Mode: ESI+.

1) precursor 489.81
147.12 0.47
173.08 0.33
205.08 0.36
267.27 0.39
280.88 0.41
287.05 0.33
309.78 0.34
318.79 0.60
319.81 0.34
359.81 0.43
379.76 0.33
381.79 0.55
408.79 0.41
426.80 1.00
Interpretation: Likely inorganic or metal-containing ion. (p = 0.65). RT 11.4 min.

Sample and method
Sample origin: Homo sapiens
MS platform: maXis
Study design: Longitudinal sputum samples from cystic fibrosis patients were analysed by LC-MS/MS to see how pulmonary exacerbations change the sputum metabolome. Samples come from several patients across clinical states (exacerbation, treatment, post-treatment, stable).
Extract: ethyl acetate then methanol
Clinical group: cystic fibrosis
Material: sputum
Title: Old Sputum Longitudinal
Accession: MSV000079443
